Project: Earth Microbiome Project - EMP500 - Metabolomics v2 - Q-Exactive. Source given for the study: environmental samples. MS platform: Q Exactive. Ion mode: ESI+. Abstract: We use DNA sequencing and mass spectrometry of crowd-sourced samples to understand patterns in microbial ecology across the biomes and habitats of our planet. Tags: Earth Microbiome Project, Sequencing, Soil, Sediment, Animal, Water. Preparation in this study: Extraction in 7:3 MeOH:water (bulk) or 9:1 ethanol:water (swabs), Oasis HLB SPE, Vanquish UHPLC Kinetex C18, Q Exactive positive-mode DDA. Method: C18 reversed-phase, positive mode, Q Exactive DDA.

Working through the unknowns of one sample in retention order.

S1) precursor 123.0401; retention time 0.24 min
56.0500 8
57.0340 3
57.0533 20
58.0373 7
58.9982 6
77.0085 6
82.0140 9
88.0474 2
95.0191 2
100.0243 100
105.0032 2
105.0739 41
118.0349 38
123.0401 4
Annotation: Reads as magnesium adduct ion (MgC4H7N2O+). This scan alone may not settle the call. Estimated probability 0.87.

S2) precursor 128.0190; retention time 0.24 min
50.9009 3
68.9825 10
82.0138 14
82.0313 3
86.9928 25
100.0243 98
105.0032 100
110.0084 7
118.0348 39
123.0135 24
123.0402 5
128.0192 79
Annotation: Reads as magnesium adduct ion (MgC3H6NO3+). Estimated probability 0.73.

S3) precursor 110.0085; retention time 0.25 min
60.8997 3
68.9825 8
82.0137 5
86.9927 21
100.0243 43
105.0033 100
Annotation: Reads as magnesium adduct ion (MgC3H4NO2+). Estimated probability 0.96.

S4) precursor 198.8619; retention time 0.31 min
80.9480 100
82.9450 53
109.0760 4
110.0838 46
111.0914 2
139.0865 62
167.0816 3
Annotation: Reads as inorganic or metal-containing ion. Estimated probability 0.80.

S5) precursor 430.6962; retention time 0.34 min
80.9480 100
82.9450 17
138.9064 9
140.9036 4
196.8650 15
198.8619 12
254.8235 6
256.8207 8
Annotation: Reads as inorganic or metal-containing ion. Estimated probability 0.80.

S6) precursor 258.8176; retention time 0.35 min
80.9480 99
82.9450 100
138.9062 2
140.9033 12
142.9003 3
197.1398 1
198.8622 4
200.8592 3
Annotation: Reads as inorganic or metal-containing ion. Estimated probability 0.80.

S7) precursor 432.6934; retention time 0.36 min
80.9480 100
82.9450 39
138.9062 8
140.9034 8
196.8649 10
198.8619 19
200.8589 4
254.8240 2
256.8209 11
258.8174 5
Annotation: Reads as inorganic or metal-containing ion. Estimated probability 0.80.

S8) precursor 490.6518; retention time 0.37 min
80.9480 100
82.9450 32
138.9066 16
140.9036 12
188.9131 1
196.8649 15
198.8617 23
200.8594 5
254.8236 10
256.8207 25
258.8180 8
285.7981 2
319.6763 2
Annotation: Reads as inorganic or metal-containing ion. Estimated probability 0.80.

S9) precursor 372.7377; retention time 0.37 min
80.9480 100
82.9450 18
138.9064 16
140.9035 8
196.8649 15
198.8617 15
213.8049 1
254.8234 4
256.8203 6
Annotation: Reads as inorganic or metal-containing ion. Estimated probability 0.80.

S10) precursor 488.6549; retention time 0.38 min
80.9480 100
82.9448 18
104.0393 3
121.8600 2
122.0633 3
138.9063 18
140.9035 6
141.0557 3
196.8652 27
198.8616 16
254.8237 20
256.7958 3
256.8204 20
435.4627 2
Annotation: Reads as inorganic or metal-containing ion. Estimated probability 0.80.

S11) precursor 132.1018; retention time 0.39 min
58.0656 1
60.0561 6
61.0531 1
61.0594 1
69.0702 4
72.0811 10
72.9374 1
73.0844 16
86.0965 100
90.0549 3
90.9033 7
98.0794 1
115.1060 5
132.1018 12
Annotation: Tentatively Leucine, CC(C)CC(N)C(=O)O or a related isomer (C6H13NO2, [M+H]+). Estimated probability 0.53.
Possible structures for C6H13NO2 [M+H]+ (probability): Leucine, CC(C)CC(N)C(=O)O 53%; Isoleucine, CCC(C)C(N)C(=O)O 9%; none of these 38%
Annotated peaks: 132.1018 C6H14NO2+ (precursor); 86.0965 C5H12N+ (loss of CH2O2); 72.0811 C4H10N+ (loss of C2H4O2); 69.0702 C5H9+ (loss of CH5NO2)

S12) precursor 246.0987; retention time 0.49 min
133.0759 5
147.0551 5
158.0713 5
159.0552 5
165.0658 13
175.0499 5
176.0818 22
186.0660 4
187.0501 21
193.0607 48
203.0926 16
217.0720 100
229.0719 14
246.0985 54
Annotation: Tentatively N=C1NC(=O)C(=C2CCNC(=O)c3[nH]ccc32)N1 (C11H11N5O2, [M+H]+). Estimated probability 0.58.
Possible structures for C11H11N5O2 [M+H]+ (probability): N=C1NC(=O)C(=C2CCNC(=O)c3[nH]ccc32)N1 58%; NC1=NC(=C2CNC(=O)c3[nH]ccc3C2)C(=O)N1 6%; none of these 36%
Annotated peaks: 246.0985 C11H12N5O2+ (precursor); 229.0719 C11H9N4O2+ (loss of NH3); 217.0720 C10H9N4O2+ (loss of CH3N); 203.0926 C10H11N4O+ (loss of HNCO); 187.0501 C10H7N2O2+ (loss of CH5N3); 176.0818 C9H10N3O+ (loss of C2H2N2O); 175.0499 C9H7N2O2+ (loss of C2H5N3); 165.0658 C8H9N2O2+ (loss of C3H3N3); 159.0552 C9H7N2O+ (loss of C2H5N3O); 158.0713 C9H8N3+ (loss of C2H4N2O2); 147.0551 C8H7N2O+ (loss of C3H5N3O); 133.0759 C8H9N2+ (loss of C3H3N3O2)

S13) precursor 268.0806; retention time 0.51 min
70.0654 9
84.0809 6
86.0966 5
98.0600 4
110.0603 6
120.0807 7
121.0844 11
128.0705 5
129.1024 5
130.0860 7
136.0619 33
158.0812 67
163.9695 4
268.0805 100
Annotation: Tentatively N=C1NC(=O)C(=C2CCNC(=O)c3[nH]ccc32)N1 (C11H11N5O2, [M+Na]+). This ion alone may not settle the call. Estimated probability 0.54.
Annotated peaks: 268.0805 C11H11N5NaO2+ (precursor); 158.0812 C8H11N2Na+•; 136.0619 C5H6N5+ (loss of C6H5NaO2); 120.0807 C8H10N+ (loss of C3HN4NaO2); 110.0603 C6H8NO+ (loss of C5H3N4NaO); 98.0600 C5H8NO+ (loss of C6H3N4NaO); 70.0654 C4H8N+ (loss of C7H3N4NaO2)

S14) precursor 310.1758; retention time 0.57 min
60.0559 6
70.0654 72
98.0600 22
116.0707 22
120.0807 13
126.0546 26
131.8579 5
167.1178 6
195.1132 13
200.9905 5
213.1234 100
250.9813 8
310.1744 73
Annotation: [M+H]+ of C15H23N3O4; probably Pro-Pro-Pro, O=C(O)C1CCCN1C(=O)C1CCCN1C(=O)C1CCCN1 or a near isomer. Estimated probability 0.78.
Possible structures for C15H23N3O4 [M+H]+ (probability): Pro-Pro-Pro, O=C(O)C1CCCN1C(=O)C1CCCN1C(=O)C1CCCN1 78%; none of these 22%
Annotated peaks: 310.1744 C15H24N3O4+ (precursor); 213.1234 C10H17N2O3+ (loss of C5H7NO); 195.1132 C10H15N2O2+ (loss of C5H9NO2); 167.1178 C9H15N2O+ (loss of C6H9NO3); 126.0546 C6H8NO2+ (loss of C9H16N2O2); 120.0807 C8H10N+ (loss of C7H14N2O4); 116.0707 C5H10NO2+ (loss of C10H14N2O2); 98.0600 C5H8NO+; 70.0654 C4H8N+

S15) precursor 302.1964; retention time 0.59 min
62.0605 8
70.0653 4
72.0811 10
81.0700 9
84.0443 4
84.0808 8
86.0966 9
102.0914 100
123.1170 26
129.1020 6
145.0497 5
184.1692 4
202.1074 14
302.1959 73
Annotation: Tentatively CC1(C)CC(OC(=O)CCC(=O)O)CC(C)(C)N1CCO (C15H27NO5, [M+H]+). Estimated probability 0.61.
Possible structures for C15H27NO5 [M+H]+ (probability): CC1(C)CC(OC(=O)CCC(=O)O)CC(C)(C)N1CCO 61%; CC1(C)CC(O)CC(C)(C)N1CCOC(=O)CCC(=O)O 5%; CCON1C(C)(C)CC(OC(=O)CCC(=O)O)CC1(C)C 4%; CC(O)N1C(C)(C)CC(OC(=O)CCC(=O)O)CC1(C)C 3%; none of these 27%
Annotated peaks: 302.1959 C15H28NO5+ (precursor); 202.1074 C9H16NO4+ (loss of C6H12O); 145.0497 C6H9O4+ (loss of C9H19NO); 123.1170 C9H15+ (loss of C6H13NO5); 102.0914 C5H12NO+; 86.0966 C5H12N+; 84.0808 C5H10N+; 81.0700 C6H9+; 72.0811 C4H10N+; 70.0653 C4H8N+; 62.0605 C2H8NO+

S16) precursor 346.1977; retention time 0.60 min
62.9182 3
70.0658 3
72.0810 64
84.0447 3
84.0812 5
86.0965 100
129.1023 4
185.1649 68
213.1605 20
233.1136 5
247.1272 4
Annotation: Tentatively Leu-Asp-Val, CC(C)CC(N)C(=O)NC(CC(=O)O)C(=O)NC(C(=O)O)C(C)C or a related isomer (C15H27N3O6, [M+H]+). Class: Polypeptides. Estimated probability 0.51.
Annotated peaks: 233.1136 C9H17N2O5+ (loss of C6H11NO); 213.1605 C11H21N2O2+ (loss of C4H7NO4); 185.1649 C10H21N2O+ (loss of C5H7NO5); 86.0965 C5H12N+; 84.0812 C5H10N+; 72.0810 C4H10N+

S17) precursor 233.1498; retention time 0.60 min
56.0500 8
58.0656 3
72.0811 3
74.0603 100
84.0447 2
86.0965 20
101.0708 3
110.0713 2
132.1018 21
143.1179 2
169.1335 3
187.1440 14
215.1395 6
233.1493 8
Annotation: C10H21N2O4+; most likely C10H20N2O4 as [M+H]+. No structure assigned. Estimated probability 0.99.
Possible structures for C10H20N2O4 [M+H]+ (probability): Threonylleucine, CC(C)CC(NC(=O)C(N)C(C)O)C(=O)O 30%; Thr-Ile, CCC(C)C(NC(=O)C(N)C(C)O)C(=O)O 10%; none of these 60%
Annotated peaks: 233.1493 C10H21N2O4+ (precursor); 215.1395 C10H19N2O3+ (loss of H2O); 187.1440 C9H19N2O2+ (loss of CH2O2); 132.1018 C6H14NO2+ (loss of C4H7NO2); 86.0965 C5H12N+ (loss of C5H9NO4); 74.0603 C3H8NO+ (loss of C7H13NO3); 56.0500 C3H6N+ (loss of C7H15NO4)

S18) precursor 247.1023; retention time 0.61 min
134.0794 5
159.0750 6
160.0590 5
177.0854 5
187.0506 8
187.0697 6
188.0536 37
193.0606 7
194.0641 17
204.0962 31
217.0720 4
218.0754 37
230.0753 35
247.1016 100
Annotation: Ion formula probably C11H12N5O2+. What was isolated is the M+1 isotope of that ion.

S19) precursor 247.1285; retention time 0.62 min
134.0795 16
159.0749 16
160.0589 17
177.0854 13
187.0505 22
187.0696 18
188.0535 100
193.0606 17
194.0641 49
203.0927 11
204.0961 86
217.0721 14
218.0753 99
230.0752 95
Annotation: Ion formula C10H19N2O5+; adduct and structure open. This scan alone may not settle the call.

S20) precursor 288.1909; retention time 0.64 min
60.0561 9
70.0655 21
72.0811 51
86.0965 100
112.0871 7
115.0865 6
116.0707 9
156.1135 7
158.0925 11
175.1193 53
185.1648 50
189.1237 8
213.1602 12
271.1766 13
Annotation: Tentatively Ile-Val-Gly, CCC(C)C(N)C(=O)NC(C(=O)NCC(=O)O)C(C)C or a related isomer (C13H25N3O4, [M+H]+). Class: Polypeptides. Estimated probability 0.50.
Possible structures for C13H25N3O4 [M+H]+ (probability): Ile-Val-Gly, CCC(C)C(N)C(=O)NC(C(=O)NCC(=O)O)C(C)C 43%; Val-Ile-Gly, CCC(C)C(NC(=O)C(N)C(C)C)C(=O)NCC(=O)O 4%; none of these 53%
Annotated peaks: 213.1602 C11H21N2O2+ (loss of C2H5NO2); 189.1237 C8H17N2O3+ (loss of C5H9NO); 185.1648 C10H21N2O+ (loss of C3H5NO3); 158.0925 C6H12N3O2+ (loss of C7H14O2); 156.1135 C7H14N3O+ (loss of C6H12O3); 116.0707 C5H10NO2+ (loss of C8H16N2O2); 115.0865 C5H11N2O+ (loss of C8H15NO3); 112.0871 C5H10N3+ (loss of C8H16O4); 86.0965 C5H12N+; 72.0811 C4H10N+; 70.0655 C4H8N+

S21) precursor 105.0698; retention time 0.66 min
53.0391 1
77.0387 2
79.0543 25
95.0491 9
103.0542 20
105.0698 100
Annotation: Ion formula C8H9+; adduct and structure open.

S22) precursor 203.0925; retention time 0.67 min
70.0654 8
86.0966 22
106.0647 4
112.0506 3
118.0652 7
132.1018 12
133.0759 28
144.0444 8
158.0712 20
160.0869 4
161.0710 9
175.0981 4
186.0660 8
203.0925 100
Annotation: C10H11N4O+; most likely C10H10N4O as [M+H]+. No structure assigned. Estimated probability 0.80.
Annotated peaks: 203.0925 C10H11N4O+ (precursor); 186.0660 C10H8N3O+ (loss of NH3); 175.0981 C9H11N4+ (loss of CO); 161.0710 C9H9N2O+ (loss of CH2N2); 160.0869 C9H10N3+ (loss of HNCO); 158.0712 C9H8N3+ (loss of CH3NO); 144.0444 C9H6NO+ (loss of CH5N3); 133.0759 C8H9N2+ (loss of C2H2N2O); 118.0652 C8H8N+ (loss of C2H3N3O); 112.0506 C4H6N3O+ (loss of C6H5N); 106.0647 C7H8N+ (loss of C3H3N3O); 70.0654 C4H8N+ (loss of C6H3N3O)

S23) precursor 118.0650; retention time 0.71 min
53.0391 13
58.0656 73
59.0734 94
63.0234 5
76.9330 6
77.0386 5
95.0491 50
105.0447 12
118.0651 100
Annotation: Ion formula C8H8N+; adduct and structure open.

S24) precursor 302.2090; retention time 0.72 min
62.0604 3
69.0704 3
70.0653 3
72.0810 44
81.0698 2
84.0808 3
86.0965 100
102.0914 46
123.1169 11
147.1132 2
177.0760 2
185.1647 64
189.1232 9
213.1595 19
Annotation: Ion formula probably C14H28N3O4+. Estimated probability 0.63.
Possible structures for C14H27N3O4 [M+H]+ (probability): Leu-Val-Ala, CC(C)CC(N)C(=O)NC(C(=O)NC(C)C(=O)O)C(C)C 9%; Leu-Ala-Val, CC(C)CC(N)C(=O)NC(C)C(=O)NC(C(=O)O)C(C)C 8%; Ile-Val-Ala, CCC(C)C(N)C(=O)NC(C(=O)NC(C)C(=O)O)C(C)C 6%; Val-Leu-Ala, CC(C)CC(NC(=O)C(N)C(C)C)C(=O)NC(C)C(=O)O 6%; Val-Ile-Ala, CCC(C)C(NC(=O)C(N)C(C)C)C(=O)NC(C)C(=O)O 6%; none of these 65%
Annotated peaks: 213.1595 C11H21N2O2+ (loss of C3H7NO2); 189.1232 C8H17N2O3+ (loss of C6H11NO); 185.1647 C10H21N2O+ (loss of C4H7NO3); 123.1169 C9H15+ (loss of C5H13N3O4); 102.0914 C5H12NO+; 86.0965 C5H12N+; 72.0810 C4H10N+

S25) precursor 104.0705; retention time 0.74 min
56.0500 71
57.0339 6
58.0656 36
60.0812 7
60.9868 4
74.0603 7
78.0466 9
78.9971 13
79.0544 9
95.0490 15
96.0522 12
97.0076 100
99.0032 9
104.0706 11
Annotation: C4H10NO2+; most likely C4H9NO2 as [M+H]+. No structure assigned.

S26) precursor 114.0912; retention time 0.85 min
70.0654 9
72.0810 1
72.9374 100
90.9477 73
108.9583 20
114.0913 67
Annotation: Ion formula probably C6H12NO+. Some main peaks are unassigned, so the spectrum may be mixed.

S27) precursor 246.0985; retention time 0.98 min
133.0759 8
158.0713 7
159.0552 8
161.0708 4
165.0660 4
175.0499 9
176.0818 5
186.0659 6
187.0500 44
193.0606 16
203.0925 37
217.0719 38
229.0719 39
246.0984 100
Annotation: Tentatively N=C1NC(=O)C(=C2CCNC(=O)c3[nH]ccc32)N1 (C11H11N5O2, [M+H]+). Estimated probability 0.59.
Possible structures for C11H11N5O2 [M+H]+ (probability): N=C1NC(=O)C(=C2CCNC(=O)c3[nH]ccc32)N1 59%; NC1=NC(=C2CNC(=O)c3[nH]ccc3C2)C(=O)N1 6%; none of these 35%
Annotated peaks: 246.0984 C11H12N5O2+ (precursor); 229.0719 C11H9N4O2+ (loss of NH3); 217.0719 C10H9N4O2+ (loss of CH3N); 203.0925 C10H11N4O+ (loss of HNCO); 187.0500 C10H7N2O2+ (loss of CH5N3); 186.0659 C10H8N3O+ (loss of CH4N2O); 176.0818 C9H10N3O+ (loss of C2H2N2O); 175.0499 C9H7N2O2+ (loss of C2H5N3); 165.0660 C8H9N2O2+ (loss of C3H3N3); 161.0708 C9H9N2O+ (loss of C2H3N3O); 159.0552 C9H7N2O+ (loss of C2H5N3O); 158.0713 C9H8N3+ (loss of C2H4N2O2); 133.0759 C8H9N2+ (loss of C3H3N3O2)

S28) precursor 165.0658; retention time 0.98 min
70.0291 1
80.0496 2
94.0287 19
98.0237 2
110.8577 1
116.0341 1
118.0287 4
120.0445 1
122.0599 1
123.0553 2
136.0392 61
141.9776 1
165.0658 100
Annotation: Tentatively O=C1CCNC(=O)c2[nH]ccc21 (C8H8N2O2, [M+H]+). Estimated probability 0.56.
Possible structures for C8H8N2O2 [M+H]+ (probability): O=C1CCNC(=O)c2[nH]ccc21 56%; 6-(1H-pyrrol-2-yl)-2,3-dihydro-1,3-oxazin-4-one, O=C1C=C(c2ccc[nH]2)OCN1 4%; 1,5,6,7-tetrahydropyrrolo[3,2-c]azepine-4,8-dione, O=C1NCCC(=O)c2[nH]ccc21 4%; none of these 36%
Annotated peaks: 165.0658 C8H9N2O2+ (precursor); 136.0392 C7H6NO2+ (loss of CH3N); 118.0287 C7H4NO+ (loss of CH5NO); 94.0287 C5H4NO+ (loss of C3H5NO)

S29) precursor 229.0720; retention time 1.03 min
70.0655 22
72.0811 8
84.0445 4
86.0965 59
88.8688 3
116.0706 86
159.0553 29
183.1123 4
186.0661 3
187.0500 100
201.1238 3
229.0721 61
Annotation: Ion formula C11H9N4O2+; adduct and structure open. This scan alone may not settle the call.
